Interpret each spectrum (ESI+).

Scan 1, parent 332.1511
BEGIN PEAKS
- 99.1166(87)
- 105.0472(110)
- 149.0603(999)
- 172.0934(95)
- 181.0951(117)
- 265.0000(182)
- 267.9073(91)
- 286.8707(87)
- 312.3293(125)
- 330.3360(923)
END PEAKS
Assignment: Best ion formula, uncertain: C18H22NO5+. This scan alone may not settle the call. Some main peaks are unassigned, so the spectrum may be mixed. It comes off at 7.2 min.

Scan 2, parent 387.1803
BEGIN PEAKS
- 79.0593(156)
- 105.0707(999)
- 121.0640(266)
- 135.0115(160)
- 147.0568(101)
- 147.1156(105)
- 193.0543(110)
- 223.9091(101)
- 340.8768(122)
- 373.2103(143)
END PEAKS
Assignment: Likely formula C22H26O6 ([M+H]+, ion C22H27O6+). It comes off at 5.4 min.
Annotated peaks: 105.0707 C8H9+ | 121.0640 C8H9O+
Chance of each structure for C22H26O6 [M+H]+: Cc1ccc(C2OC3COC(c4ccc(C)cc4)OC3C(C(O)CO)O2)cc1, p=0.44 | Cc1cccc(C2OC3COC(c4cccc(C)c4)OC3C(C(O)CO)O2)c1, p=0.07 | Cc1ccccc1C1OC2COC(c3ccccc3C)OC2C(C(O)CO)O1, p=0.06 | Cc1ccc(C2OC3COC(c4ccccc4C)OC3C(C(O)CO)O2)cc1, p=0.05 | other, p=0.38

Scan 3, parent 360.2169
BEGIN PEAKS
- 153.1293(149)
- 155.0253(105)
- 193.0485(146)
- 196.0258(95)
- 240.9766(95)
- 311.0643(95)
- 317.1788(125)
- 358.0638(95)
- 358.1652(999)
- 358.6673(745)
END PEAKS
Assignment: Best ion formula, uncertain: C21H30NO4+. This scan alone may not settle the call. Some main peaks are unassigned, so the spectrum may be mixed. It comes off at 6.2 min.

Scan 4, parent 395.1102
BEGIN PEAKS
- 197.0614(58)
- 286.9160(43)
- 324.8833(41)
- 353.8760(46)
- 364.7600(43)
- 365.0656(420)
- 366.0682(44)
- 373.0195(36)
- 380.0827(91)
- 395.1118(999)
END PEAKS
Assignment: Best ion formula, uncertain: C20H20NaO7+. It comes off at 5.7 min.
Annotated peaks: 197.0614 C13H9O2+ | 365.0656 C18H14NaO7+ | 395.1118 precursor

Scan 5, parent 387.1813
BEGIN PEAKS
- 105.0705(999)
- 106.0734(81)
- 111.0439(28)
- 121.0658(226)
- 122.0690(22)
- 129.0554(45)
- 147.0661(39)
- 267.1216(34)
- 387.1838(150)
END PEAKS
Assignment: [M+H]+ of C22H26O6; best candidate, uncertain: Cc1ccc(C2OC3COC(c4ccc(C)cc4)OC3C(C(O)CO)O2)cc1. It comes off at 5.4 min.
Annotated peaks: 105.0705 C8H9+ | 121.0658 C8H9O+ | 129.0554 C6H9O3+ | 387.1838 precursor
Chance of each structure for C22H26O6 [M+H]+: Cc1ccc(C2OC3COC(c4ccc(C)cc4)OC3C(C(O)CO)O2)cc1, p=0.50 | Cc1ccc(C2OCC(C3OC(c4ccc(C)cc4)OC3C(O)CO)O2)cc1, p=0.05 | Cc1ccc(C2OCC(C(O)C(O)C3COC(c4ccc(C)cc4)O3)O2)cc1, p=0.04 | other, p=0.41

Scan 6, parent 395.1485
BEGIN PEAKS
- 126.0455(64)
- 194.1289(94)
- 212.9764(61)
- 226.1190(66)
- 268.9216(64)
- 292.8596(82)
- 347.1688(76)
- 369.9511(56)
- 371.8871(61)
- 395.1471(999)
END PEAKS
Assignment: Best ion formula, uncertain: C21H24NaO6+. This scan alone may not settle the call. It comes off at 5.0 min.

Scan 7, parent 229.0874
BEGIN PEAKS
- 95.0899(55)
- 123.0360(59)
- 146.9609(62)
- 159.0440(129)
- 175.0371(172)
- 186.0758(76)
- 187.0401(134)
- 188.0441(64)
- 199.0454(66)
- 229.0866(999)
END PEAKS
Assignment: The ion is C14H13O3+. This scan alone may not settle the call. It comes off at 6.3 min.

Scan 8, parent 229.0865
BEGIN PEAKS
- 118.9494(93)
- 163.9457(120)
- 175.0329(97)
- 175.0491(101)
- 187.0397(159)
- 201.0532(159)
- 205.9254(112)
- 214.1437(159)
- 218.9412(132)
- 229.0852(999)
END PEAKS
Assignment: The ion is C14H13O3+. This scan alone may not settle the call. It comes off at 5.8 min.

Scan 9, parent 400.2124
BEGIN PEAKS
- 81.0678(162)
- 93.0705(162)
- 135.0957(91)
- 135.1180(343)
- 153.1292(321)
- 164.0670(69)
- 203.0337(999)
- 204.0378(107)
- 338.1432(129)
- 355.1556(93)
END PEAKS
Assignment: Best ion formula, uncertain: C23H30NO5+. It comes off at 6.7 min.
Annotated peaks: 93.0705 C7H9+ | 135.1180 C10H15+ | 153.1292 C10H17O+ | 203.0337 C11H7O4+ | 338.1432 C20H20NO4+ | 355.1556 C21H23O5+

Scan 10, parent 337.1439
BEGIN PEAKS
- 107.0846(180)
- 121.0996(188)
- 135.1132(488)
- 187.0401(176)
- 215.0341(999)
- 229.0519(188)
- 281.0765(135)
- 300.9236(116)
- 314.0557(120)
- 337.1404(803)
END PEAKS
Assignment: Likely formula C21H20O4 ([M+H]+, ion C21H21O4+). It comes off at 6.7 min.
Annotated peaks: 107.0846 C8H11+ | 187.0401 C11H7O3+ | 215.0341 C12H7O4+ | 229.0519 C13H9O4+
Chance of each structure for C21H20O4 [M+H]+: C=CC(C)=CC(C=C(C)C)c1c2occc2c(O)c2ccc(=O)oc12, p=0.15 | other, p=0.85

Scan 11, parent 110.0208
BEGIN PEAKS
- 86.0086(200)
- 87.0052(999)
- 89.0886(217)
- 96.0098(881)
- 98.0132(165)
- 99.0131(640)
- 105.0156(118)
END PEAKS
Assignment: Likely magnesium adduct ion: MgC2H4N3O+. This scan alone may not settle the call. It comes off at 4.9 min.

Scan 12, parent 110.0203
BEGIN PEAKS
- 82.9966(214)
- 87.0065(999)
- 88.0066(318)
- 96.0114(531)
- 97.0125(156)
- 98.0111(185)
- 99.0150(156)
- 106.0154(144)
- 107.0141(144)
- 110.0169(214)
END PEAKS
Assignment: Likely magnesium adduct ion: MgC2H4N3O+. This scan alone may not settle the call. It comes off at 7.1 min.

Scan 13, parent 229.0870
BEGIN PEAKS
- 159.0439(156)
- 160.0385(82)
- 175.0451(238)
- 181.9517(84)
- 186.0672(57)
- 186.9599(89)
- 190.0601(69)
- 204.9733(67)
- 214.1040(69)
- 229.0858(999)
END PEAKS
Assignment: The ion is C14H13O3+. This scan alone may not settle the call. It comes off at 6.4 min.

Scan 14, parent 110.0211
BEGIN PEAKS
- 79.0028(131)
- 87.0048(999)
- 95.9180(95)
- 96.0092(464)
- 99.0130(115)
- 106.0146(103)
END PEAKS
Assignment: Likely magnesium adduct ion: MgC2H4N3O+. This scan alone may not settle the call. It comes off at 6.4 min.

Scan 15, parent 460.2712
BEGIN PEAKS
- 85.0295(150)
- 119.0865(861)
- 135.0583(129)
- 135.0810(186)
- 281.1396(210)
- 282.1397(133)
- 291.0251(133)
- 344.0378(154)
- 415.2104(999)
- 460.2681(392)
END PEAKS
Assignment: Small ions: 119.0865 C9H11+, 85.0295 C4H5O2+. It comes off at 6.1 min.

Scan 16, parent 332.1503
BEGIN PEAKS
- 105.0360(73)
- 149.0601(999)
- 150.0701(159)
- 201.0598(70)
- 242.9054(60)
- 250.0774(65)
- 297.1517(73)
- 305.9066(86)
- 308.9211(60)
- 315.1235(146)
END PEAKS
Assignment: Best ion formula, uncertain: C18H22NO5+. It comes off at 5.8 min.
Annotated peaks: 149.0601 C9H9O2+ | 315.1235 C18H19O5+

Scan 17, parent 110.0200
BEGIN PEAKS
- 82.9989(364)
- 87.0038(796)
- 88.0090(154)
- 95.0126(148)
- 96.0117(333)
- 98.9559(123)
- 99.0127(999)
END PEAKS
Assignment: Likely magnesium adduct ion: MgC2H4N3O+. This scan alone may not settle the call. It comes off at 5.0 min.

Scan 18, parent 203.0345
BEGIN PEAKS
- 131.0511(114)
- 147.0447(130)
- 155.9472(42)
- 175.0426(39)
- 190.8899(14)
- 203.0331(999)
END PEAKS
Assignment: Likely formula C11H6O4 ([M+H]+, ion C11H7O4+). Class: Coumarins and derivatives. It comes off at 6.7 min.
Annotated peaks: 131.0511 C9H7O+ | 147.0447 C9H7O2+ | 203.0331 precursor
Chance of each structure for C11H6O4 [M+H]+: Xanthotoxol, O=c1ccc2cc3ccoc3c(O)c2o1, p=0.21 | Bergaptol, O=c1ccc2c(O)c3ccoc3cc2o1, p=0.15 | Heratomol, O=c1ccc2cc(O)c3occc3c2o1, p=0.05 | 9-hydroxyfuro[3,2-g]isochromen-2-one, O=c1cc2cc3ccocc3c(O)c2o1, p=0.04 | other, p=0.55

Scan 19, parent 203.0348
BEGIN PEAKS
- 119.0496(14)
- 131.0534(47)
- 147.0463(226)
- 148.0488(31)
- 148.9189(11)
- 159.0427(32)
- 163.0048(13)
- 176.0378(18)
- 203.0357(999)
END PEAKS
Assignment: The ion is C11H7O4+. This scan alone may not settle the call. It comes off at 6.7 min.

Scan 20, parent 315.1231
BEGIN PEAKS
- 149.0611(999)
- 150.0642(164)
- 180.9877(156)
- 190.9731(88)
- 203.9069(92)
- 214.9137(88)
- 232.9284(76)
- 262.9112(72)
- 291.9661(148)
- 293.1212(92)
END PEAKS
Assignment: Best ion formula, uncertain: C18H19O5+. It comes off at 5.6 min.
Annotated peaks: 149.0611 C9H9O2+

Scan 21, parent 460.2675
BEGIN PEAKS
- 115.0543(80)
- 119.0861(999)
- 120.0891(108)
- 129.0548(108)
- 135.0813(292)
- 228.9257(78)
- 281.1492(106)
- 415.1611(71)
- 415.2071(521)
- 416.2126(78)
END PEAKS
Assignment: Small ions: 119.0861 C9H11+. It comes off at 6.1 min.

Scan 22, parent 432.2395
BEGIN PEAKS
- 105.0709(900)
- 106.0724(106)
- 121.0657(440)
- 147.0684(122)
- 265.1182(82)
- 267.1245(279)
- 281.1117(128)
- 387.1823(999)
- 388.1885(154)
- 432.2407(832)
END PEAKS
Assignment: Losses from the precursor: C2H7N to 387.1823. Small ions: 105.0709 C8H9+. It comes off at 5.4 min.

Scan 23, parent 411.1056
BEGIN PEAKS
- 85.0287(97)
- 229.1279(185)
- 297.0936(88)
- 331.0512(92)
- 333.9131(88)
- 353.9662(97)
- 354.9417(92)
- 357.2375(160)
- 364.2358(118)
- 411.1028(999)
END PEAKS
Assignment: Best ion formula, uncertain: C20H20NaO8+. This scan alone may not settle the call. It comes off at 6.0 min.

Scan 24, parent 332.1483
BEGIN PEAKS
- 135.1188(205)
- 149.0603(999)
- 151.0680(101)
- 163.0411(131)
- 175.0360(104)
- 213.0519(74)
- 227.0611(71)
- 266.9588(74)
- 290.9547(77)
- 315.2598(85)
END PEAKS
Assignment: Best ion formula, uncertain: C18H22NO5+. This scan alone may not settle the call. It comes off at 5.7 min.
Annotated peaks: 135.1188 C10H15+ | 149.0603 C9H9O2+ | 163.0411 C9H7O3+

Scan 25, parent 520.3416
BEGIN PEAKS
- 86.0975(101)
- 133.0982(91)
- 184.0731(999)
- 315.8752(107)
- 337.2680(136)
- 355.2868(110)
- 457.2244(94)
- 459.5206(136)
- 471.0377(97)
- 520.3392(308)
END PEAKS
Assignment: A weak lead: LPC 18:2, C26H50NO7P, [M+H]+. It comes off at 6.9 min.
Annotated peaks: 86.0975 C5H12N+ | 184.0731 C5H15NO4P+ | 355.2868 C21H39O4+ | 520.3392 precursor

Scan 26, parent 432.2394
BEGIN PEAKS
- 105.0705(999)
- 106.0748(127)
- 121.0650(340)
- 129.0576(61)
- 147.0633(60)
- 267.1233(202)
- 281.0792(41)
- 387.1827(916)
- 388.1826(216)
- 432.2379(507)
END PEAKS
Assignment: Losses from the precursor: C2H7N to 387.1827. Small ions: 105.0705 C8H9+. It comes off at 5.4 min.

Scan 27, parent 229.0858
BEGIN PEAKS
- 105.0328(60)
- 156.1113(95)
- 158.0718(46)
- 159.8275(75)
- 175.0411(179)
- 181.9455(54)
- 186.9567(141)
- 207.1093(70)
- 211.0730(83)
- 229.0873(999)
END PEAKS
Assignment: The ion is C14H13O3+. It comes off at 5.9 min.

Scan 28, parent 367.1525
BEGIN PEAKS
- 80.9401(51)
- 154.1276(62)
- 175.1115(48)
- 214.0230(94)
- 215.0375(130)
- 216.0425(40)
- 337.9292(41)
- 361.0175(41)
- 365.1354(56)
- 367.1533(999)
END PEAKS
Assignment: The ion is C20H24NaO5+. This scan alone may not settle the call. It comes off at 5.7 min.

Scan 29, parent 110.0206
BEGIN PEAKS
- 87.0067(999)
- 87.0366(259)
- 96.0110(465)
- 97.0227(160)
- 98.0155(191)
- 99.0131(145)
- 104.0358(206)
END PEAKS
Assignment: Likely magnesium adduct ion: MgC2H4N3O+. This scan alone may not settle the call. It comes off at 5.1 min.

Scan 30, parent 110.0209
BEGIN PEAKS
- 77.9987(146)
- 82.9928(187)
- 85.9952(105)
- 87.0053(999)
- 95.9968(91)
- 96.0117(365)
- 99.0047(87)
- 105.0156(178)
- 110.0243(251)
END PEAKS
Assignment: Likely magnesium adduct ion: MgC2H4N3O+. It comes off at 5.0 min.

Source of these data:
Sample origin: Citrus sinensis
Instrument: maXis 4G
Preparation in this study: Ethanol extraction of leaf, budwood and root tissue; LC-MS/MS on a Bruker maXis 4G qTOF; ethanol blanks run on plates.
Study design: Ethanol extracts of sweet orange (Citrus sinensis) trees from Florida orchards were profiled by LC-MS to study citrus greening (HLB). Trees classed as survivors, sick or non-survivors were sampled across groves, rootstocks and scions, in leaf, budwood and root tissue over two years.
Disease rating: 4
Extract: ethanol
Setting: orchard grove
Genotype: rootstock 897 (Cleo x Flying Dragon Trifoliate)
Strain: Ruby Red scion
Material: Leaf
Health: Sick
Title: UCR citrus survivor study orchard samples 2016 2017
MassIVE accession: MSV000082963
